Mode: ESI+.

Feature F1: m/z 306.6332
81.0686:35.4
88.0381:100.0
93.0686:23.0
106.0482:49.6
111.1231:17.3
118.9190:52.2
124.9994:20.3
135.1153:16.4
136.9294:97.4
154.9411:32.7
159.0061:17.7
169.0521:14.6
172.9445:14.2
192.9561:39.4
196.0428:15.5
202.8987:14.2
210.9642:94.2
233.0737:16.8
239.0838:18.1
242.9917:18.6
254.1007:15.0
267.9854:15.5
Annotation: Low-mass fragments fit 106.0482 C3H8NO3+, 93.0686 C7H9+, 88.0381 C3H6NO2+, 81.0686 C6H9+. Eluted at 8.8 min.

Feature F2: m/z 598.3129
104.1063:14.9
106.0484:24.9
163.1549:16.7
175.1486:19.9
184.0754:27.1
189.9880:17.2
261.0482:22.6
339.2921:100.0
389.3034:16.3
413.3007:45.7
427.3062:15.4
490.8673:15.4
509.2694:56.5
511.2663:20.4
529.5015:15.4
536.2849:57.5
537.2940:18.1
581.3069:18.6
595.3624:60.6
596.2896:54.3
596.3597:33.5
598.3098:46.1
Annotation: Low-mass fragments fit 163.1549 C6H19N4O+, 106.0484 C3H8NO3+, 104.1063 C5H14NO+. Eluted at 8.8 min.

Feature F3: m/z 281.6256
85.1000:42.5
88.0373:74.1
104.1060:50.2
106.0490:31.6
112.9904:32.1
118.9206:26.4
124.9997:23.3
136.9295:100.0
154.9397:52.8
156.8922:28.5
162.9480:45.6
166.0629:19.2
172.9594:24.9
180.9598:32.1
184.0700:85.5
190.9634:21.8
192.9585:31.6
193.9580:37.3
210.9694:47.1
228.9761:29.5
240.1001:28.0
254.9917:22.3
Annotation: Unassigned. Eluted at 8.7 min.

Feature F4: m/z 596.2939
95.0831:3.9
101.0707:4.6
120.9640:6.3
138.0927:4.0
176.9881:4.8
184.0733:21.3 "C12H10NO+"
189.9850:5.4 "C3H6NNaO5P+"
194.9986:4.8
207.9980:8.6
339.2922:8.8
389.2995:20.5 "C23H42NaO3+"
390.3058:8.9
491.2526:9.6
492.3104:3.7
509.2585:36.2
510.2646:6.7
517.5854:4.1
525.2308:7.4
563.0139:4.0
594.3044:3.9
594.3422:7.8
596.2945:100.0 "precursor"
Annotation: Ion formula probably C28H48NNaO9P+. Class: Glycerophospholipids. (p = 0.81). Eluted at 8.8 min.

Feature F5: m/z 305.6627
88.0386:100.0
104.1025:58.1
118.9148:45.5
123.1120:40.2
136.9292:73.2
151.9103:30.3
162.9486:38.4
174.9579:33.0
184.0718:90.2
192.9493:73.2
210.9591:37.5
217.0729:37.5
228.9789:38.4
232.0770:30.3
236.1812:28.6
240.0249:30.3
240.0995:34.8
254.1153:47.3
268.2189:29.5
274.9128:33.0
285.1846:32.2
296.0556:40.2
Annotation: Low-mass fragments fit 88.0386 C3H6NO2+. Eluted at 8.8 min.

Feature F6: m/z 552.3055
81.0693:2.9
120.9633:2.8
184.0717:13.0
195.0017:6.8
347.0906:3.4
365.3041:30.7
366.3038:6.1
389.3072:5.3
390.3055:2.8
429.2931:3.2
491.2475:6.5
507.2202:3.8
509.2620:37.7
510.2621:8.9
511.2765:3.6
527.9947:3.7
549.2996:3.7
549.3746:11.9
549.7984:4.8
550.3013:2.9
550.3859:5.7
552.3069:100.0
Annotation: Low-mass fragments fit 81.0693 C6H9+. Eluted at 8.7 min.

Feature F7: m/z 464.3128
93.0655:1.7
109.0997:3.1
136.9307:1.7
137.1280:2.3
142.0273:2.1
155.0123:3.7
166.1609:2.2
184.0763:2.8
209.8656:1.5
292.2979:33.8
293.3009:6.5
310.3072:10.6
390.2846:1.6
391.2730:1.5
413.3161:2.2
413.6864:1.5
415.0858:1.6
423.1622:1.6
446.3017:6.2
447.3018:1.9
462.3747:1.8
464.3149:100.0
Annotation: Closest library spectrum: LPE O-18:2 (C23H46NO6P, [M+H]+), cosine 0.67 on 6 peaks; too weak to name it. Neutral losses: H2O to 446.3017. Low-mass fragments fit 109.0997 C8H13+. Eluted at 8.8 min.

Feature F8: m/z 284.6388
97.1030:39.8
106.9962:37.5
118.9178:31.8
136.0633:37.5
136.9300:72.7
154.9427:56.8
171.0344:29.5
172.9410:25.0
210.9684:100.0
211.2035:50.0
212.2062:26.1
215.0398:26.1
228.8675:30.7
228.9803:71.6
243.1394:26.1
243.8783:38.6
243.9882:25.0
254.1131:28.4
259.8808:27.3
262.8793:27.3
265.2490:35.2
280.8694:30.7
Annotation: Reads as inorganic or metal-containing ion. A better scan would help confirm this. (p = 0.78). Eluted at 8.8 min.

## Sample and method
Organism: Mus musculus
MS platform: maXis
Title: CalTech murine model autism study
Tags: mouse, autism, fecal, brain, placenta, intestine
